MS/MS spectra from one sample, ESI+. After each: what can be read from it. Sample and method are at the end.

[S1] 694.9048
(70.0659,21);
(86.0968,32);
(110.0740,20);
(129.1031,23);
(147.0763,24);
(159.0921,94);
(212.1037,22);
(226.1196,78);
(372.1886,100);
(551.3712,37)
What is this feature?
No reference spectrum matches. No formula scored well. Low-mass fragments fit 159.0921 C10H11N2+, 147.0763 C5H11N2O3+, 129.1031 C6H13N2O+, 86.0968 C5H12N+, 70.0659 C4H8N+. Retention time: 210 s.

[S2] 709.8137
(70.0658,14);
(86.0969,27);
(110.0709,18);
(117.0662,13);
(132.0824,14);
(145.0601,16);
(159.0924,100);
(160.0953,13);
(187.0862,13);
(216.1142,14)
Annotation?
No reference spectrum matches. No formula scored well. Low-mass fragments fit 159.0924 C10H11N2+, 117.0662 C4H9N2O2+, 110.0709 C5H8N3+, 86.0969 C5H12N+, 70.0658 C4H8N+. Retention time: 212 s.

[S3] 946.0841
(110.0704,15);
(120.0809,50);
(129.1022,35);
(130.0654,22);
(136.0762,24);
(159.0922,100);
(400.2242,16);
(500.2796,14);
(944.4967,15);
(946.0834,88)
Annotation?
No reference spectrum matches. No formula scored well. Low-mass fragments fit 159.0922 C10H11N2+, 136.0762 C8H10NO+, 130.0654 C9H8N+, 120.0809 C8H10N+. Retention time: 212 s.

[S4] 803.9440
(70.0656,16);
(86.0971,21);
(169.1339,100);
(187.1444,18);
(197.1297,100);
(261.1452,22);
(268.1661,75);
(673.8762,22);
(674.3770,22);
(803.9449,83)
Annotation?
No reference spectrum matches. No formula scored well. Low-mass fragments fit 169.1339 C9H17N2O+, 86.0971 C5H12N+, 70.0656 C4H8N+. Retention time: 215 s.

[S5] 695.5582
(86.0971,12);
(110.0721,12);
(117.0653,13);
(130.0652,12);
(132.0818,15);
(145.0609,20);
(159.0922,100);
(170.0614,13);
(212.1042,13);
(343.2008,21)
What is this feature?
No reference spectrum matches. No formula scored well. Low-mass fragments fit 159.0922 C10H11N2+, 145.0609 C5H9N2O3+, 132.0818 C9H10N+, 130.0652 C9H8N+, 86.0971 C5H12N+. Retention time: 215 s.

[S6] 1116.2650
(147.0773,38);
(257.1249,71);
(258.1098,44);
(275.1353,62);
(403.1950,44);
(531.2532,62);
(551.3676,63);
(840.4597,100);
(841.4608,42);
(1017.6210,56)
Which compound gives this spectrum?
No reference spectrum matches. No formula scored well. Retention time: 216 s.

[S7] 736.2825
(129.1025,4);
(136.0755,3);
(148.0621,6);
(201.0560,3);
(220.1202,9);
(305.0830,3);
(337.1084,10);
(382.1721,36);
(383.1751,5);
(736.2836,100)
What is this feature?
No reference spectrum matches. Tentative formulas, best first: C36H41F2N7O6P+ (score 0.88, explains 89%); C36H42N5O12+ (score 0.11, explains 81%). Top candidate: [M+H]+ of C36H40F2N7O6P. If C36H41F2N7O6P+: peaks explained: 148.0621 C6H6N5+, 129.1025 C6H13N2O+. Retention time: 217 s.

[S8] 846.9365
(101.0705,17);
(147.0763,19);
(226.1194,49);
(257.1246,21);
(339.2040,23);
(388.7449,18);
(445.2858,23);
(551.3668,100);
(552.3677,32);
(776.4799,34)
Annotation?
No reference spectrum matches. No formula scored well. Low-mass fragments fit 147.0763 C5H11N2O3+, 101.0705 C4H9N2O+. Retention time: 217 s.

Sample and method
Source given for the study: food metagenome
Acquired on: maXis
Preparation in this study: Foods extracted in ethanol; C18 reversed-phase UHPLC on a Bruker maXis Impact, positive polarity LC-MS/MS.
This injection: dose: 1x dilution; method: C18 RP-UHPLC, positive mode, maXis Impact; material: food; extract: ethanol
Study: FOOD Project - Plate 1
MassIVE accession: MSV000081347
